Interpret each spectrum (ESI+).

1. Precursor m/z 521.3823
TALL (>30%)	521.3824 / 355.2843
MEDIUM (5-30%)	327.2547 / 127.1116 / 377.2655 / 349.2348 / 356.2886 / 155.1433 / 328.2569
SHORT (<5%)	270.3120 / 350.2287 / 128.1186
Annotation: Fragments: 349.2348 C19H34NaO4+, 155.1433 C10H19O+, 127.1116 C8H15O+. Ion formula probably C29H54NaO6+. Observed at 10.8 min.

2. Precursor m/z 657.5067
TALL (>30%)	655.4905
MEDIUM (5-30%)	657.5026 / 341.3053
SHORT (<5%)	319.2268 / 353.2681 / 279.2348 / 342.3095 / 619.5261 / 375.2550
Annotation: The ion is C39H70NaO6+. Observed at 10.8 min.

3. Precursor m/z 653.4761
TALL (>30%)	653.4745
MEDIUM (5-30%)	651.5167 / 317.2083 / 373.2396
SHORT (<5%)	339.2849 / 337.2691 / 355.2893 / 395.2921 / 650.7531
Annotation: Ion formula probably C39H66NaO6+. A better scan would help confirm this. Observed at 10.6 min.

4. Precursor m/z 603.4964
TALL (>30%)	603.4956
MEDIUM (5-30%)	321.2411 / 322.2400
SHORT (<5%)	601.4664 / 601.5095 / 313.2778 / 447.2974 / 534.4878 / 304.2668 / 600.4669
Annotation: Ion C36H68NaO5+, likely [M+Na]+ of C36H68O5; structure open. A better scan would help confirm this. Estimated probability 0.80. Observed at 11.0 min.
Structure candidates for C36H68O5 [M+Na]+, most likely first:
0.23 12-[(Z,12R)-12-hydroxyoctadec-9-enoyl]oxyoctadecanoic acid, CCCCCCC(O)CC=CCCCCCCCC(=O)OC(CCCCCC)CCCCCCCCCCC(=O)O
0.06 [(Z,12R)-12-hydroxyoctadec-9-enoyl] 12-hydroxyoctadecanoate, CCCCCCC(O)CC=CCCCCCCCC(=O)OC(=O)CCCCCCCCCCC(O)CCCCCC
0.71 not listed

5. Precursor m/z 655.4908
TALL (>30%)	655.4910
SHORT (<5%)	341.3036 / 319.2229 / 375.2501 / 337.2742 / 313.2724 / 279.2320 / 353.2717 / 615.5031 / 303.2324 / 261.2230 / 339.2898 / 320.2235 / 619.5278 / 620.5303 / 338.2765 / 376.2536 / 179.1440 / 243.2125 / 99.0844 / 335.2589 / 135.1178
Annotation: The ion is C39H68NaO6+. A better scan would help confirm this. Observed at 10.8 min.

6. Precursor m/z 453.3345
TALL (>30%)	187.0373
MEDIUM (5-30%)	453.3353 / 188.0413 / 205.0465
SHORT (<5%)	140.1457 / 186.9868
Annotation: Ion formula probably C28H46NaO3+. Estimated probability 0.58. Observed at 10.7 min.
Structure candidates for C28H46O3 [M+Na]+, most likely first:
0.11 Cc1c(O)cc2c(c1C=O)OC(C)(CCCC(C)CCCC(C)CCCC(C)C)CC2
0.10 Cc1cc(O)c(C=O)c2c1OC(C)(CCCC(C)CCCC(C)CCCC(C)C)CC2
0.06 CC(=O)c1c(O)ccc2c1OC(C)(CCCC(C)CCCC(C)CCCC(C)C)CC2
0.04 CC(=O)c1cc2c(cc1O)OC(C)(CCCC(C)CCCC(C)CCCC(C)C)CC2
0.69 not listed

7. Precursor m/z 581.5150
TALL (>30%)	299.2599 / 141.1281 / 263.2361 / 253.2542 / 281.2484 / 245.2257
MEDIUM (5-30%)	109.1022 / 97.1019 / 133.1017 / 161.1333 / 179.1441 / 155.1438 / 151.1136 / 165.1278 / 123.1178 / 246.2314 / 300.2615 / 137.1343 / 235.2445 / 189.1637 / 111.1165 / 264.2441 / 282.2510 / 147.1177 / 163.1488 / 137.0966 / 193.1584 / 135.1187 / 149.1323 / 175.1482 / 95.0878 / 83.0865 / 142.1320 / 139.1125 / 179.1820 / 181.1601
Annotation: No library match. No formula scored well. Fragments with one fitting formula: 161.1333 C12H17+, 151.1136 C10H15O+, 133.1017 C10H13+, 109.1022 C8H13+, 97.1019 C7H13+. Observed at 10.9 min.

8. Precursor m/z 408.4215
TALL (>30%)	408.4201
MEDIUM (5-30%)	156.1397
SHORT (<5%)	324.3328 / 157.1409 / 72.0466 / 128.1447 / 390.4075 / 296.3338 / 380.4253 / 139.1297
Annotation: Peaks explained: 380.4253 C26H54N+, 296.3338 C20H42N+, 156.1397 C9H18NO+, 128.1447 C8H18N+. Ion C27H54NO+, likely [M+H]+ of C27H53NO; structure open. Estimated probability 0.82. Observed at 11.0 min.

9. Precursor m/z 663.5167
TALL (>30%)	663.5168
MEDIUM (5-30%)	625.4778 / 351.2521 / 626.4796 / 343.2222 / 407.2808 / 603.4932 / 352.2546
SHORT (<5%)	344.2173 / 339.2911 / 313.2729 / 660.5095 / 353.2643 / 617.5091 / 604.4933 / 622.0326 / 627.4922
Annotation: Ion formula probably C38H72NaO7+. Another ion of the same compound would help confirm this. Observed at 10.9 min.

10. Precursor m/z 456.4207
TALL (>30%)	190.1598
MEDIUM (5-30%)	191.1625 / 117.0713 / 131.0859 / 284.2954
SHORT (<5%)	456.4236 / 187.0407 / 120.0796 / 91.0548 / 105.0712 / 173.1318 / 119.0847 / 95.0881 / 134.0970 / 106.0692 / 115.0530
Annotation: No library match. Formula candidates: C31H54NO+, score 0.87. Top candidate: [M+H]+ of C31H53NO. Fragments with one fitting formula: 131.0859 C10H11+, 117.0713 C9H9+. Observed at 10.8 min.

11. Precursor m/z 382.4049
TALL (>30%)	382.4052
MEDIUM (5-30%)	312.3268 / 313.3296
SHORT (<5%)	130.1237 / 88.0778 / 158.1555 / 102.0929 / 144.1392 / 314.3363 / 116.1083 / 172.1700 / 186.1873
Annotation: Main product ions: 312.3268 C20H42NO+, 158.1555 C9H20NO+, 130.1237 C7H16NO+, 102.0929 C5H12NO+. Likely amylamine-C20:0, CCCCCCCCCCCCCCCCCCCC(=O)NCCCCC or a close isomer (C25H51NO, [M+H]+). Estimated probability 0.82. Observed at 10.6 min.
Structure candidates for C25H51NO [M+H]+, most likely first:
0.23 amylamine-C20:0, CCCCCCCCCCCCCCCCCCCC(=O)NCCCCC
0.05 CCCCCCCCCCCCCCCCCCCC(=O)NCC(C)CC (in silico)
0.03 CCCCCCCCCCCCCCCCCCCC(=O)NCCC(C)C (in silico)
0.69 not listed

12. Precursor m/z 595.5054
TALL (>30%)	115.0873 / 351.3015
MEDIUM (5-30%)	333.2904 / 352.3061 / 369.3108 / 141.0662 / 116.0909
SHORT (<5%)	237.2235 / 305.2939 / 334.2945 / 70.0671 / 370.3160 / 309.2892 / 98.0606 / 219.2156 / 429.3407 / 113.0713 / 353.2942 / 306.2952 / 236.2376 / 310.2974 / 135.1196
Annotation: Peaks explained: 351.3015 C21H39N2O2+, 333.2904 C21H37N2O+, 141.0662 C6H9N2O2+, 115.0873 C5H11N2O+. Ion C35H67N2O5+, likely [M+H]+ of C35H66N2O5; structure open. Estimated probability 0.83. Observed at 10.5 min.
Structure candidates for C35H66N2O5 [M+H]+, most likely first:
0.27 CCCCC=CCCCCCCCC(=O)OC(CCCCCCCC)CCCCCCC(=O)NC(CCCN)C(=O)O
0.05 CCCCCCCCCCCCCC(CC(=O)NC1CCCNC1=O)OC(=O)CC(O)CCCCCCCCCCC (in silico)
0.04 CCCCC=CCCCCCCCC(=O)OC(CCCCCCCCCCCCC)CC(=O)NC(CCCN)C(=O)O (in silico)
0.64 not listed

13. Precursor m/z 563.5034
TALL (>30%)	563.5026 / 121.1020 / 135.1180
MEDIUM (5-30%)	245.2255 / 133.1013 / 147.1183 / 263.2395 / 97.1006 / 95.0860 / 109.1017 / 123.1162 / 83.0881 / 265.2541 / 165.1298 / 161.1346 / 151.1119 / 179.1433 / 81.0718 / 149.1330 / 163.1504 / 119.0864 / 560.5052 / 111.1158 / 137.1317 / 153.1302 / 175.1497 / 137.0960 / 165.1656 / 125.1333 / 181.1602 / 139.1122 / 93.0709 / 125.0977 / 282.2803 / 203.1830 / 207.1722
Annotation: Main product ions: 135.1180 C10H15+, 133.1013 C10H13+, 121.1020 C9H13+. Ion formula probably C36H67O4+. Estimated probability 0.60. Observed at 10.9 min.

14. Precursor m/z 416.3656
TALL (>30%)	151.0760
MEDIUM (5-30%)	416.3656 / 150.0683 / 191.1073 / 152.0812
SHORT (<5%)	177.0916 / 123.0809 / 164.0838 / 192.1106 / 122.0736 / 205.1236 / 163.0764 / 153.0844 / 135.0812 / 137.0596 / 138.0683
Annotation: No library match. Formula candidates: C24H51NO2P+, score 0.10. Observed at 10.9 min.

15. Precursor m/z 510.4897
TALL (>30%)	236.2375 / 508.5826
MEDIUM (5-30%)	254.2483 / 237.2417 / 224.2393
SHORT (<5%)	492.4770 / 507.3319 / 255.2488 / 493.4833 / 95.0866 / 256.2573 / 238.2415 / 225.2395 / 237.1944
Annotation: Tentatively the lipid Cer 32:1;O2 (C32H63NO3, [M+H]+). A better scan would help confirm this. Estimated probability 0.64. Observed at 10.8 min.

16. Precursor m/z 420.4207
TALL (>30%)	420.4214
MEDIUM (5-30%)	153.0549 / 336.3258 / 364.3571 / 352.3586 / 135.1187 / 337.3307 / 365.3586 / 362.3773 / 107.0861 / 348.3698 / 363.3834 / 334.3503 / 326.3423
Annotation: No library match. No formula scored well. Losses from the precursor: C5H8 to 352.3586. Fragments with one fitting formula: 135.1187 C10H15+, 107.0861 C8H11+. Observed at 10.7 min.

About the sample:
Source given for the study: food metagenome
Acquired on: maXis
Study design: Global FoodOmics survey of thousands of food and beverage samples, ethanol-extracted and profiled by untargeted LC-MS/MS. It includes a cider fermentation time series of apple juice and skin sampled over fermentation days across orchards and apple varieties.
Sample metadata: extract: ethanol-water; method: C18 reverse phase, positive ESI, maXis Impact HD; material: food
Title: GFOP - Food - Plate1-26;28
Repository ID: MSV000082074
